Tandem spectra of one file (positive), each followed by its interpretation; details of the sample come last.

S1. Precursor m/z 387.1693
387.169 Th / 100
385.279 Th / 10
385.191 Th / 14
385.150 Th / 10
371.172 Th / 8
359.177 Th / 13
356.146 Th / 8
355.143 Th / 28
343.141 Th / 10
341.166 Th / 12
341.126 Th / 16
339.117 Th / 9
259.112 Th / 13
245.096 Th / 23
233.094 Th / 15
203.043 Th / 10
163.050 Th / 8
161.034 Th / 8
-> Precursor loses CH4O to 355.143, C2H6O to 341.126. Tentative formulas, best first: C17H28N2O6P+ (score 0.11, explains 66%). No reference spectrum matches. Eluted at 115 s.

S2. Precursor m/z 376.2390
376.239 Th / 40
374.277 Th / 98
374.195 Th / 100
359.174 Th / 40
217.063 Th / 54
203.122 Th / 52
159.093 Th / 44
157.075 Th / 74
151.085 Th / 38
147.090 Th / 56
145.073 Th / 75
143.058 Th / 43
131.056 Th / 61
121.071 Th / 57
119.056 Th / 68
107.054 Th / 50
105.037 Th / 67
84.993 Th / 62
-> No confident formula. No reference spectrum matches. Eluted at 119 s.

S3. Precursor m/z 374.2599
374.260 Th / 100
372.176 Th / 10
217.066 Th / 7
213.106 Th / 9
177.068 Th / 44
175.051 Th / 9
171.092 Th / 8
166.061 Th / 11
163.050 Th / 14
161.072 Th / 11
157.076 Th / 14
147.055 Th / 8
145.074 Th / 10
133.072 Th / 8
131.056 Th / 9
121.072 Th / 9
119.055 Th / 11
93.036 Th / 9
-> Fragments with one fitting formula: 171.092 C11H11N2+, 157.076 C10H9N2+. No confident formula. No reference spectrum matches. Eluted at 124 s.

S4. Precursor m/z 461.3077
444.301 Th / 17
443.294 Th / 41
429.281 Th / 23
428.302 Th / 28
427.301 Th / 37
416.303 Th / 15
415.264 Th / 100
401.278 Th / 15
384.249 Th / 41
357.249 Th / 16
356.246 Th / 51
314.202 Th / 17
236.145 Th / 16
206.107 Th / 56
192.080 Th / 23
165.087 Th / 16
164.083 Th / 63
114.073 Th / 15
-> Precursor loses CH4O to 429.281, C2H6O to 415.264. No confident formula. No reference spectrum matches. Eluted at 125 s.

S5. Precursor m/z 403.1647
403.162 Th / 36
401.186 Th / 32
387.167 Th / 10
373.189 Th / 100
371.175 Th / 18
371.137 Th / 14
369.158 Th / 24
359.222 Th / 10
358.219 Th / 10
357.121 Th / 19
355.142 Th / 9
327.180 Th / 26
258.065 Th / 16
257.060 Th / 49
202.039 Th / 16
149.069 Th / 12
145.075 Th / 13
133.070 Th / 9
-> Precursor loses CH4O to 371.137, C2H6O to 357.121. No confident formula. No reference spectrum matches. Eluted at 128 s.

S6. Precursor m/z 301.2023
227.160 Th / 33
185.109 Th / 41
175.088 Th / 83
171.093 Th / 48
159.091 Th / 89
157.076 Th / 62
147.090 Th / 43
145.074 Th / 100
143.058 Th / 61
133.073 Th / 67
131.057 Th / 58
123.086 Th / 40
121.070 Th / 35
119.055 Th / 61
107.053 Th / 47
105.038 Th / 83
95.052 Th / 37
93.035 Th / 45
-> Fragments with one fitting formula: 157.076 C10H9N2+. No confident formula. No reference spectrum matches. Eluted at 139 s.

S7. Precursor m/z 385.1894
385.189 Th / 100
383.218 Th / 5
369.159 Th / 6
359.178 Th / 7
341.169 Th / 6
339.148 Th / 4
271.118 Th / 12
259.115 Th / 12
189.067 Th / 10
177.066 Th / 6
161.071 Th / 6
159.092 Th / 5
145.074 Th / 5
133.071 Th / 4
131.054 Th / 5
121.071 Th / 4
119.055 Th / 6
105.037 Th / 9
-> Precursor loses C2H6O to 339.148. No confident formula. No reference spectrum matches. Eluted at 140 s.

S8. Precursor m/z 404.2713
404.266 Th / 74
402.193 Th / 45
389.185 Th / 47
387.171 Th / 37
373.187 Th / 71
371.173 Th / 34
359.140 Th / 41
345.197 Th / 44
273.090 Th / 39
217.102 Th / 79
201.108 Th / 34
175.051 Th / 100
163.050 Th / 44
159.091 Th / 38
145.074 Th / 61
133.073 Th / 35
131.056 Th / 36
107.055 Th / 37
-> Precursor loses C3H9N to 345.197. No confident formula. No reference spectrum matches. Eluted at 142 s.

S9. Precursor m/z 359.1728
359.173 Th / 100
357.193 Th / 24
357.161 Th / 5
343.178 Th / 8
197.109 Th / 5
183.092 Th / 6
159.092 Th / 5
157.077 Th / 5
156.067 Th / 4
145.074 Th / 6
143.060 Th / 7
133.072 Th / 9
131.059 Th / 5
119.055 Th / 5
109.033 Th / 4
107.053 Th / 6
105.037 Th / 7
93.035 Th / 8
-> No confident formula. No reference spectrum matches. Eluted at 143 s.

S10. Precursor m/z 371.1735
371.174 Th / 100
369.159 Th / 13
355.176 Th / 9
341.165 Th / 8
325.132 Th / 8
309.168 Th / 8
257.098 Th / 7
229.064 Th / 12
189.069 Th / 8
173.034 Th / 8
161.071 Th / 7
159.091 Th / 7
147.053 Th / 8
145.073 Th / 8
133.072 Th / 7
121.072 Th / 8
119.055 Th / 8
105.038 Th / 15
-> Precursor loses C2H6O to 325.132. No confident formula. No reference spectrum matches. Eluted at 146 s.

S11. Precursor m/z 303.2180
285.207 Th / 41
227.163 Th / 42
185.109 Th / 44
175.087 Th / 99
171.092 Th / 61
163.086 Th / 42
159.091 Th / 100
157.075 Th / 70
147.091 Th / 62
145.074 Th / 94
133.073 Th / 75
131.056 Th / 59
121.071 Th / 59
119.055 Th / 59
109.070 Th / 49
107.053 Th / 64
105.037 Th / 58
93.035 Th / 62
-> Precursor loses H2O to 285.207. Fragments with one fitting formula: 171.092 C11H11N2+. No confident formula. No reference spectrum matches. Eluted at 148 s.

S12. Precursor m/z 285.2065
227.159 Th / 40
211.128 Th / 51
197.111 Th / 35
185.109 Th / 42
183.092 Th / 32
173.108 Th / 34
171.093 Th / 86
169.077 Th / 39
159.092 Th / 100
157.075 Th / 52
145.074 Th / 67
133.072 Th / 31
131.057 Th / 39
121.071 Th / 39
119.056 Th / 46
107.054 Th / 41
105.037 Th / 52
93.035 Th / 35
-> No confident formula. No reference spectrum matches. Eluted at 151 s.

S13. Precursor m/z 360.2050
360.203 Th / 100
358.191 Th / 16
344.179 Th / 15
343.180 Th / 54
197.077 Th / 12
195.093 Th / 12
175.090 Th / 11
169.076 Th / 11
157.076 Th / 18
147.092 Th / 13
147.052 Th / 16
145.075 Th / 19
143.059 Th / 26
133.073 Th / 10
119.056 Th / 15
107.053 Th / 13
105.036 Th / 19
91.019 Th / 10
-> Fragments with one fitting formula: 157.076 C10H9N2+. No confident formula. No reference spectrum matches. Eluted at 151 s.

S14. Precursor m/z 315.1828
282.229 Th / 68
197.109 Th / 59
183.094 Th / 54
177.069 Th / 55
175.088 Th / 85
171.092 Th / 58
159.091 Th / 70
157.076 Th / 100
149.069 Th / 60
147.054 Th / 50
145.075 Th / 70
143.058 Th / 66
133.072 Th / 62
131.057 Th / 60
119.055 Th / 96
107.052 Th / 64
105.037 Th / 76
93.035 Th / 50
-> Fragments with one fitting formula: 171.092 C11H11N2+, 157.076 C10H9N2+. No confident formula. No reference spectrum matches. Eluted at 153 s.

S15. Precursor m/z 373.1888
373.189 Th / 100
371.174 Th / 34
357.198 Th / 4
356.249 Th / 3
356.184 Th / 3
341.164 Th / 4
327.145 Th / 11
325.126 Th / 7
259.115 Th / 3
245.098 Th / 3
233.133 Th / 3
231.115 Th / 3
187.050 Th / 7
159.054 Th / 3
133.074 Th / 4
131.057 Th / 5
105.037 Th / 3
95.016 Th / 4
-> Precursor loses C2H6O to 327.145. No confident formula. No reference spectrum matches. Eluted at 154 s.

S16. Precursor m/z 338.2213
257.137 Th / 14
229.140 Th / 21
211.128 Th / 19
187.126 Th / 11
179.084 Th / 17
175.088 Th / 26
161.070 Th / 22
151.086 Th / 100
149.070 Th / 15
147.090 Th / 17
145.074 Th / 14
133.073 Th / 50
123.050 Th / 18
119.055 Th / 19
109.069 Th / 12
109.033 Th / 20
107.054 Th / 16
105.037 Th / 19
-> No confident formula. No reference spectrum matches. Eluted at 156 s.

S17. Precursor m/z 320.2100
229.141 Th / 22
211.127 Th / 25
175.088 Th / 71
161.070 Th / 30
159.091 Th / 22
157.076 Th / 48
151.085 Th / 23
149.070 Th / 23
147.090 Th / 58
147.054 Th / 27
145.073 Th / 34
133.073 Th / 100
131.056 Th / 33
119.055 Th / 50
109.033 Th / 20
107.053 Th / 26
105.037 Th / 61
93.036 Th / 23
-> Fragments with one fitting formula: 157.076 C10H9N2+. No confident formula. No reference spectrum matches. Eluted at 157 s.

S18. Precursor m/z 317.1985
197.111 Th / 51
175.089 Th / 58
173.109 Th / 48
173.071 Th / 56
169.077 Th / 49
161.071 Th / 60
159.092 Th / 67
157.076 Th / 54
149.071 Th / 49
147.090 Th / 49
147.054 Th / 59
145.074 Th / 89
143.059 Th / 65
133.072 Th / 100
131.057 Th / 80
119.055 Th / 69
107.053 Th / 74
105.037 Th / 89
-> Fragments with one fitting formula: 169.077 C11H9N2+, 157.076 C10H9N2+. No confident formula. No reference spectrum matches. Eluted at 164 s.

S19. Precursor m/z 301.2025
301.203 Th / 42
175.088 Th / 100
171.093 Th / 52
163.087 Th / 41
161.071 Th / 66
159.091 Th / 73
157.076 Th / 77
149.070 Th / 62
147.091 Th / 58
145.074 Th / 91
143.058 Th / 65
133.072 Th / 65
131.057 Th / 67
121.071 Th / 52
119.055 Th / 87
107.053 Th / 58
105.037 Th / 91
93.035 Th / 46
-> Fragments with one fitting formula: 157.076 C10H9N2+. No confident formula. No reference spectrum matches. Eluted at 181 s.

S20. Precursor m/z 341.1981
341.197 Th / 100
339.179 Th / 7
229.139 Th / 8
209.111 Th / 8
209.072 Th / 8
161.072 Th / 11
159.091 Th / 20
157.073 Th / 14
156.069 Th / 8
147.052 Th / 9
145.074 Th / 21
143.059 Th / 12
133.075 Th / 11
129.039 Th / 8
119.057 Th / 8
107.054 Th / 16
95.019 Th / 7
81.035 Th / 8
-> No confident formula. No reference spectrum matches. Eluted at 184 s.

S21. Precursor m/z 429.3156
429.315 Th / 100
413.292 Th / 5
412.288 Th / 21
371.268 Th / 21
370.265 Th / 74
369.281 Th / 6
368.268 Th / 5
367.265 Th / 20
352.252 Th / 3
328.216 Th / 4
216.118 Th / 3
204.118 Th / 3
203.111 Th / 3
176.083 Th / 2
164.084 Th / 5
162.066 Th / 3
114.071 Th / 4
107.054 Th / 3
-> Precursor loses NH3 to 412.288. Tentative formulas, best first: C23H45N2O3S+ (score 0.29, explains 44%). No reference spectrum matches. Eluted at 188 s.

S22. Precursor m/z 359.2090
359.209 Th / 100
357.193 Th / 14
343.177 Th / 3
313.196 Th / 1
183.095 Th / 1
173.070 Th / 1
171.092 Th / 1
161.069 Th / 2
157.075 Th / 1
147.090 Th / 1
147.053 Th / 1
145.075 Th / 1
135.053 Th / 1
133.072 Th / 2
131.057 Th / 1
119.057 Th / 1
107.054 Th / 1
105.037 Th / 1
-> Fragments with one fitting formula: 171.092 C11H11N2+. Tentative formulas, best first: C19H27N4O3+ (score 0.19, explains 52%). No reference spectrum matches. Eluted at 188 s.

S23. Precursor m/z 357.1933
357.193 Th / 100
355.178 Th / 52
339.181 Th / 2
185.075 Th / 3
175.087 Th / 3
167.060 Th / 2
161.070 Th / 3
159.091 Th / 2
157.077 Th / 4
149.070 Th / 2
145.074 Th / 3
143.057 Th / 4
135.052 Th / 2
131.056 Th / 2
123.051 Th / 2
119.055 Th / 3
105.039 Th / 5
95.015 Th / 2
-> Tentative formulas, best first: C19H25N4O3+ (score 0.29, explains 57%). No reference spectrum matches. Eluted at 191 s.

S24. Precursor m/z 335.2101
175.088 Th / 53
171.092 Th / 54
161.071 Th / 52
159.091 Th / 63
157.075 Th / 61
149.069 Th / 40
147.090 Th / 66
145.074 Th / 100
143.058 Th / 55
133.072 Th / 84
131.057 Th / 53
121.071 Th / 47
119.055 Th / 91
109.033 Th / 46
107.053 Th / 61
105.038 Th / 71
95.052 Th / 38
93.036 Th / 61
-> No confident formula. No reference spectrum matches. Eluted at 198 s.

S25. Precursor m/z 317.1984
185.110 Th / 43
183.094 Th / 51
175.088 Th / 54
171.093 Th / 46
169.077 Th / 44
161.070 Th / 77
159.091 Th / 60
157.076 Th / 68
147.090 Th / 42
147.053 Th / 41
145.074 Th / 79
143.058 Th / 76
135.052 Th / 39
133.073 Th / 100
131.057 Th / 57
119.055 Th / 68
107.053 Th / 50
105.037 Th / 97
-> Fragments with one fitting formula: 161.070 C9H9N2O+, 157.076 C10H9N2+. No confident formula. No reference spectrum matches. Eluted at 202 s.

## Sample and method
Organism or sample type: Sarcophyton glaucum
Mass spectrometer: maXis
Latitude and longitude as deposited: 7.70 N, 134.56 E
Method: C18 reverse phase, ESI positive, maXis
Strain: S. glaucum clade D
Material: soft coral crude extract
Extract: dichloromethane-methanol (1:1)
Dataset: Sarcophyton coral samples from Palau
Tags: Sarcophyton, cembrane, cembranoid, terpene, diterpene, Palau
